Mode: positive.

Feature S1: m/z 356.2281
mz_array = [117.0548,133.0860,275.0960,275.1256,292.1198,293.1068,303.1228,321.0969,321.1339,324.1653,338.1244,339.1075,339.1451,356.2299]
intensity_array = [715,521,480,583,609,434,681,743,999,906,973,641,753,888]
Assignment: Ion C15H34NO8+, likely [M+NH4]+ of C15H30O8; structure open. Some main peaks are unassigned, so the spectrum may be mixed. tR 229 s.

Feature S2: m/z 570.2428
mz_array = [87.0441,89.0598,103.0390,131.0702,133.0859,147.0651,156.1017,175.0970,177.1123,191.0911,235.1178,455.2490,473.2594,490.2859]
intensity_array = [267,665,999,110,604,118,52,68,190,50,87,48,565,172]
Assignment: Losses from the precursor: SO3 to 490.2859. Fragments with one fitting formula: 156.1017 C8H14NO2+, 147.0651 C6H11O4+, 133.0859 C6H13O3+, 131.0702 C6H11O3+, 103.0390 C4H7O3+, 89.0598 C4H9O2+, 87.0441 C4H7O2+. Possible markers: 133.0859 (polyethylene glycol unit), 89.0598 (polyethylene glycol unit). Ranked ion formulas (unconfirmed): C20H44NO15S+, score 0.12. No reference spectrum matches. tR 230 s.

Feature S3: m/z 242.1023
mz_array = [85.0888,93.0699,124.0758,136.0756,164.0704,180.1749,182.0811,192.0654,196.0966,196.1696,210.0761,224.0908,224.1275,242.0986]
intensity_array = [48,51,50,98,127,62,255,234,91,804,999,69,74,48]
ann = ["","C7H9+","C7H10NO+","C8H10NO+","C9H10NO2+ loss of C2H6O3","","C9H12NO3+ loss of C2H4O2","C10H10NO3+ loss of CH6O2","C10H14NO3+ loss of CH2O2","","C10H12NO4+ loss of CH4O","","",""]
Assignment: Ion C11H16NO5+, likely [M+H]+ of C11H15NO5; structure open. tR 231 s.

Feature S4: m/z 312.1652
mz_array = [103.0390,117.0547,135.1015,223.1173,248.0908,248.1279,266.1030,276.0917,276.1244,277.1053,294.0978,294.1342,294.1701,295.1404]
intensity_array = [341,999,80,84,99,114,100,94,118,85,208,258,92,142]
ann = ["C4H7O3+","C5H9O3+","C6H15O3+","C9H19O6+ loss of C3H7NO2","","","","","","","","","",""]
Assignment: Best ion formula, uncertain: C12H26NO8+. tR 231 s.

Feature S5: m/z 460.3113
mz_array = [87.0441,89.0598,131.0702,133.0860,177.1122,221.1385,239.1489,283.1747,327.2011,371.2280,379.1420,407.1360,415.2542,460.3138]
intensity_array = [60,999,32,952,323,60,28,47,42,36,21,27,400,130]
ann = ["C4H7O2+","C4H9O2+","","C6H13O3+","C8H17O4+","C10H21O5+","","C12H27O7+","C14H31O8+","","","","C18H39O10+ loss of C2H7N","precursor"]
Assignment: [M+NH4]+ of C20H42O10; best candidate, uncertain: PEG-10EO, CCOCCOCCOCCOCCOCCOCCOCCOCCOCCO. Class: Organooxygen compounds. tR 233 s.
Possible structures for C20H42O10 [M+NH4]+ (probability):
  PEG-10EO, CCOCCOCCOCCOCCOCCOCCOCCOCCOCCO, p=0.54
  something else, p=0.46

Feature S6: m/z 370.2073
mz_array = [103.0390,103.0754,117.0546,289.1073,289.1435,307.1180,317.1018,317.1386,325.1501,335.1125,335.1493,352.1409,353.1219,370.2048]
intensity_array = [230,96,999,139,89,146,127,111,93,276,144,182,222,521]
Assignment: Fragments with one fitting formula: 117.0546 C5H9O3+, 103.0754 C5H11O2+, 103.0390 C4H7O3+. Formula: undetermined. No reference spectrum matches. tR 234 s.

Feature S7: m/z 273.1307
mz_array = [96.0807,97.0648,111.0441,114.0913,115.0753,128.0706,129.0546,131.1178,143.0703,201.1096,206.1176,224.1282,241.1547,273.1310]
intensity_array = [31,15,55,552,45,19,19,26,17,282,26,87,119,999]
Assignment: The ion is C11H22NaO6+. Another ion of the same compound would help confirm this. tR 234 s.

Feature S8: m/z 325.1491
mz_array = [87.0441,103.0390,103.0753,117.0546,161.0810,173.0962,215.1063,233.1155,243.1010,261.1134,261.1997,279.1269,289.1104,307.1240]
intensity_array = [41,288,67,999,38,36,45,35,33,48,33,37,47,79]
ann = ["C4H7O2+","C4H7O3+","C5H11O2+","C5H9O3+","","","","","","","","","",""]
Assignment: [M+H]+ of C13H24O9; a weak lead is COC(=O)COCCOCCOCCOCCOCC(=O)O or something close to it. tR 235 s.
Possible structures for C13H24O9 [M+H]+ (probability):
  COC(=O)COCCOCCOCCOCCOCC(=O)O, p=0.27
  something else, p=0.73

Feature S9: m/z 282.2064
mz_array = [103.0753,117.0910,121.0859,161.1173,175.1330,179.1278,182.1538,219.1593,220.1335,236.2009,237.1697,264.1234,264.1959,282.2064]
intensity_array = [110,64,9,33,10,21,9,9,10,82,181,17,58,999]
ann = ["C5H11O2+","C6H13O2+","C5H13O3+","C8H17O3+","C9H19O3+","","C11H20NO+","","C13H18NO2+ loss of C3H10O","C15H26NO+ loss of CH2O2","","","C16H26NO2+ loss of H2O","precursor"]
Assignment: Best ion formula, uncertain: C16H28NO3+. This scan alone may not settle the call. tR 235 s.

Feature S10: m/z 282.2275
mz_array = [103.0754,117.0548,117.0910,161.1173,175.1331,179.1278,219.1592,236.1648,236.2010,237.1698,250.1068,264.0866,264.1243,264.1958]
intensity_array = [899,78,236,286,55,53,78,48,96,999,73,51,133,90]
ann = ["C5H11O2+","C5H9O3+","C6H13O2+","","","C8H19O4+","C11H23O4+ loss of C2H9NO","","","C11H25O5+ loss of C2H7N","","","",""]
Assignment: Ion C13H32NO5+, likely [M+NH4]+ of C13H28O5; structure open. tR 237 s.

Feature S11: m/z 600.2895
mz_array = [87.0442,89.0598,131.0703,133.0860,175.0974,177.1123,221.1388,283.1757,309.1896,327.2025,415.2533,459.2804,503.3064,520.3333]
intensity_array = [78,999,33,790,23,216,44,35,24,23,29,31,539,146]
ann = ["C4H7O2+","C4H9O2+","","C6H13O3+","","C8H17O4+","C10H21O5+","","","","","","C22H47O12+ loss of H3NO3S",""]
Assignment: [M+NH4]+ of C22H46O15S; best candidate, uncertain: O=S(=O)(O)OCCOCCOCCOCCOCCOCCOCCOCCOCCOCCOCCO. tR 237 s.
Possible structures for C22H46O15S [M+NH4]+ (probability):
  O=S(=O)(O)OCCOCCOCCOCCOCCOCCOCCOCCOCCOCCOCCO, p=0.67
  something else, p=0.33

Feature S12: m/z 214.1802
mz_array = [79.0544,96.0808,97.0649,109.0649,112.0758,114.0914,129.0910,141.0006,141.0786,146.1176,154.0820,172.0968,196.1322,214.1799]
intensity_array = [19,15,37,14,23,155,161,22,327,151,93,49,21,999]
ann = ["C6H7+","C6H10N+","C6H9O+","C7H9O+","C6H10NO+","C6H12NO+","C7H13O2+ loss of C5H11N","","","C7H16NO2+ loss of C5H8","","","","precursor"]
Assignment: Ion C12H24NO2+, likely [M+H]+ of C12H23NO2; structure open. Class: Fatty Acyls. tR 237 s.
Possible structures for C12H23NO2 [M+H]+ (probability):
  COC(=O)CCCCCNC1CCCC1 (in silico), p=0.19
  something else, p=0.81

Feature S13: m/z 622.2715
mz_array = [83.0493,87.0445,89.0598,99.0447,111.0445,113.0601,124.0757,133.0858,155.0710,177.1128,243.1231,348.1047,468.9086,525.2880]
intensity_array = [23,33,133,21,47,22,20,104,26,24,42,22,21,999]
ann = ["","","C4H9O2+","","C6H7O2+","","","C6H13O3+","","","C12H19O5+","","","C22H46NaO12+ loss of H3NO3S"]
Assignment: Best ion formula, uncertain: C22H49NNaO15S+. Another ion of the same compound would help confirm this. tR 238 s.

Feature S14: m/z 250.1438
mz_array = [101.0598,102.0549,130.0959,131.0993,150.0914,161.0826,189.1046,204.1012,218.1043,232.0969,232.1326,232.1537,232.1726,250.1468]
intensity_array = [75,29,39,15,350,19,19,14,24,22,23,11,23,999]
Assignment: Ranked ion formulas (unconfirmed): C14H20NO3+, score 0.91. The first would be C14H19NO3 as [M+H]+. Assuming C14H20NO3+: assigned ions: 232.1326 C14H18NO2+, 150.0914 C9H12NO+, 102.0549 C4H8NO2+, 101.0598 C5H9O2+. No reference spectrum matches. tR 241 s.

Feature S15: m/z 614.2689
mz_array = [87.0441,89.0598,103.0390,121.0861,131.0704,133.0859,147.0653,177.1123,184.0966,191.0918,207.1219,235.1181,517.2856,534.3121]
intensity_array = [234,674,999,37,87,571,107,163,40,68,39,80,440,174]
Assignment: Losses from the precursor: SO3 to 534.3121. Fragments with one fitting formula: 147.0653 C6H11O4+, 133.0859 C6H13O3+, 131.0704 C6H11O3+, 103.0390 C4H7O3+, 89.0598 C4H9O2+, 87.0441 C4H7O2+. Possible markers: 133.0859 (polyethylene glycol unit), 89.0598 (polyethylene glycol unit). Ranked ion formulas (unconfirmed): C22H48NO16S+, score 0.10. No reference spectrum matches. tR 242 s.

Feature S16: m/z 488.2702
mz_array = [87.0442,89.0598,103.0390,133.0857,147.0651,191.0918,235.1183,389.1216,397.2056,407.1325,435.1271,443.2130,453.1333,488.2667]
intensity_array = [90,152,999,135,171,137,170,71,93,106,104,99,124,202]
ann = ["C4H7O2+","C4H9O2+","C4H7O3+","C6H13O3+","C6H11O4+","C8H15O5+","C10H19O6+","","","","","C18H35O12+ loss of C2H7N","","precursor"]
Assignment: Best ion formula, uncertain: C20H42NO12+. tR 244 s.
Possible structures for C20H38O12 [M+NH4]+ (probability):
  COC(=O)CCOCCOCCOCCOCCOCCOCCOCCOCC(=O)O, p=0.09
  O=C(O)CCOCCOCCOCCOCCOCCOCCOCCOCCC(=O)O, p=0.08
  something else, p=0.83

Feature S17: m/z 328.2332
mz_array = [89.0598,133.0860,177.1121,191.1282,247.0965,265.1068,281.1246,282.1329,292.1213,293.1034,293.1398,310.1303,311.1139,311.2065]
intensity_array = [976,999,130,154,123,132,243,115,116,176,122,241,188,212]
ann = ["C4H9O2+","C6H13O3+","C8H17O4+","","","","","","","","","","","C14H31O7+ loss of NH3"]
Assignment: Best ion formula, uncertain: C14H34NO7+. tR 245 s.

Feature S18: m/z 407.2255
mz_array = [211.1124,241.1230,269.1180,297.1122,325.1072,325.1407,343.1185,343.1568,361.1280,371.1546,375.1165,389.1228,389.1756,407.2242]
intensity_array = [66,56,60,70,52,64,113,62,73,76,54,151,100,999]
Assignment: Best ion formula, uncertain: C17H36NaO9+. Another ion of the same compound would help confirm this. tR 245 s.

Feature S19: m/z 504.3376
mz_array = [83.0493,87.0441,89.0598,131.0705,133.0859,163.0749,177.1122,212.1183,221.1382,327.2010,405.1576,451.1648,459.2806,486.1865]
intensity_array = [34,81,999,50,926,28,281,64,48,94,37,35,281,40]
ann = ["","C4H7O2+","C4H9O2+","C6H11O3+","C6H13O3+","","C8H17O4+","","C10H21O5+","C14H31O8+","","","C20H43O11+ loss of C2H7N",""]
Assignment: [M+NH4]+ of C22H46O11; best candidate, uncertain: CCOCCOCCOCCOCCOCCOCCOCCOCCOCCOCCO. Class: Organooxygen compounds. tR 247 s.
Possible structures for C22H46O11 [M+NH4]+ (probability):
  CCOCCOCCOCCOCCOCCOCCOCCOCCOCCOCCO, p=0.54
  OCCOCCOCCOCCOCCCCOCCOCCOCCOCCOCCO, p=0.03
  something else, p=0.43

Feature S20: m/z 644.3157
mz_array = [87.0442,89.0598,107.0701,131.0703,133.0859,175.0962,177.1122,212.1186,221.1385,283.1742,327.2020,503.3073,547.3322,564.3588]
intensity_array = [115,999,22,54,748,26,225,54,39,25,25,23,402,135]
ann = ["C4H7O2+","C4H9O2+","","C6H11O3+","C6H13O3+","","C8H17O4+","","","","","","C24H51O13+ loss of H3NO3S",""]
Assignment: [M+NH4]+ of C24H50O16S; best candidate, uncertain: O=S(=O)(O)OCCOCCOCCOCCOCCOCCOCCOCCOCCOCCOCCOCCO. tR 248 s.
Possible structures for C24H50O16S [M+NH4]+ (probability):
  O=S(=O)(O)OCCOCCOCCOCCOCCOCCOCCOCCOCCOCCOCCOCCO, p=0.64
  something else, p=0.36

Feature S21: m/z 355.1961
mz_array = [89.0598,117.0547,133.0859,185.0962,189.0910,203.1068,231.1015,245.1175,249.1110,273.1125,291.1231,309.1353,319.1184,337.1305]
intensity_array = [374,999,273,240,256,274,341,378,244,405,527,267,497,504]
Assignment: The ion is C15H31O9+. This scan alone may not settle the call. Some main peaks are unassigned, so the spectrum may be mixed. tR 248 s.

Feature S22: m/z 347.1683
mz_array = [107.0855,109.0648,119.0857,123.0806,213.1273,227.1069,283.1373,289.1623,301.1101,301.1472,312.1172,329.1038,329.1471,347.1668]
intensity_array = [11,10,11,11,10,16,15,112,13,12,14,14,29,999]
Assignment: Fragments with one fitting formula: 123.0806 C8H11O+, 119.0857 C9H11+, 109.0648 C7H9O+, 107.0855 C8H11+. Formula: undetermined. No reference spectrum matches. tR 249 s.

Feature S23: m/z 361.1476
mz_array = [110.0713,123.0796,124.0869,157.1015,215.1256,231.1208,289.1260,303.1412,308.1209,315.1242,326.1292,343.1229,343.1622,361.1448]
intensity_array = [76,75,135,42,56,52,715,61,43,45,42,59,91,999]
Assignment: Fragments with one fitting formula: 157.1015 C12H13+, 124.0869 C6H10N3+, 110.0713 C5H8N3+. Formula: undetermined. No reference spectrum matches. tR 251 s.

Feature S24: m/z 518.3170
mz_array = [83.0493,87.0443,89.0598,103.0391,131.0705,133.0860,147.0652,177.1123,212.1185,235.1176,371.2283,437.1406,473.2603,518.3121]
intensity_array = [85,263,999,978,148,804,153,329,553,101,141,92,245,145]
ann = ["C5H7O+","C4H7O2+","C4H9O2+","C4H7O3+","C6H11O3+","C6H13O3+","C6H11O4+","C8H17O4+","","C10H19O6+","C16H35O9+","","C20H41O12+ loss of C2H7N","precursor"]
Assignment: Ion C22H48NO12+, likely [M+NH4]+ of C22H44O12; structure open. Class: Carboxylic acids and derivatives. tR 252 s.
Possible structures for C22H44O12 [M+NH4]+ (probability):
  CCOC(=O)COCCOCCOCCOCCOCCOCCOCCOCCOCCO (in silico), p=0.20
  COC(=O)CCOCCOCCOCCOCCOCCOCCOCCOCCOCCO, p=0.03
  something else, p=0.77

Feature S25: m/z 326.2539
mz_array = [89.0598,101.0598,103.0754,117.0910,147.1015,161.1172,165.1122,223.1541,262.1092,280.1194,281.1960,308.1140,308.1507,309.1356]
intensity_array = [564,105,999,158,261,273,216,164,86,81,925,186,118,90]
ann = ["C4H9O2+","C5H9O2+","C5H11O2+","C6H13O2+","C7H15O3+","C8H17O3+","C7H17O4+","C10H23O5+","","","C13H29O6+ loss of C2H7N","","",""]
Assignment: Best ion formula, uncertain: C15H36NO6+. tR 252 s.

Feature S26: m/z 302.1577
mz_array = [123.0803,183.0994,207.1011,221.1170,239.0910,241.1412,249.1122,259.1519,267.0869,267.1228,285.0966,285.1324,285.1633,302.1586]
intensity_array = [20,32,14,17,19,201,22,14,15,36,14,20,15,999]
ann = ["C8H11O+","C8H16NaO3+","C12H15O3+ loss of H10NNaO3","","","C11H22NaO4+ loss of CH3NO2","","C11H24NaO5+ loss of HNCO","","","","","","precursor"]
Assignment: Ion C12H25NNaO6+, likely [M+Na]+ of C12H25NO6; structure open. Another ion of the same compound would help confirm this. tR 253 s.

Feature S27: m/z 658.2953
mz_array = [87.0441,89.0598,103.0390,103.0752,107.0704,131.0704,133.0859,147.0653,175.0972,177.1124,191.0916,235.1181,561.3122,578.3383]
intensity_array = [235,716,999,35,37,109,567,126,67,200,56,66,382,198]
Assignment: Losses from the precursor: SO3 to 578.3383. Fragments with one fitting formula: 147.0653 C6H11O4+, 133.0859 C6H13O3+, 131.0704 C6H11O3+, 103.0390 C4H7O3+, 89.0598 C4H9O2+, 87.0441 C4H7O2+. Possible markers: 133.0859 (polyethylene glycol unit), 89.0598 (polyethylene glycol unit). Formula: undetermined. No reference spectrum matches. tR 253 s.

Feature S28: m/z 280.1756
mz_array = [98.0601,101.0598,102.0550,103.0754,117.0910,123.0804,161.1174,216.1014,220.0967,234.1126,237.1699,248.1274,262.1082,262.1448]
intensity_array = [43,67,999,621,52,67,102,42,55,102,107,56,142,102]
ann = ["C5H8NO+","C5H9O2+","C4H8NO2+","C5H11O2+","C6H13O2+","C8H11O+","C8H17O3+","","","","C11H25O5+ loss of HNCO","","",""]
Assignment: Ion C12H26NO6+, likely [M+H]+ of C12H25NO6; structure open. Class: Carboxylic acids and derivatives. tR 254 s.

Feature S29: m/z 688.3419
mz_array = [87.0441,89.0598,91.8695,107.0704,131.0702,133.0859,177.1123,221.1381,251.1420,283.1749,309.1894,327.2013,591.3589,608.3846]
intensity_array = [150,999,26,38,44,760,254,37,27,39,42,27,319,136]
ann = ["C4H7O2+","C4H9O2+","","","C6H11O3+","C6H13O3+","C8H17O4+","","","","","","C26H55O14+ loss of H3NO3S",""]
Assignment: Best ion formula, uncertain: C26H58NO17S+. tR 258 s.
Possible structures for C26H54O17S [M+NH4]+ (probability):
  O=S(=O)(O)OCCOCCOCCOCCOCCOCCOCCOCCOCCOCCOCCOCCOCCO, p=0.49
  something else, p=0.51

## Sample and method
Source given for the study: environmental samples
Acquired on: Q Exactive
Extract: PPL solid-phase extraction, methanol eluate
Setting: dark incubation experiment
Material: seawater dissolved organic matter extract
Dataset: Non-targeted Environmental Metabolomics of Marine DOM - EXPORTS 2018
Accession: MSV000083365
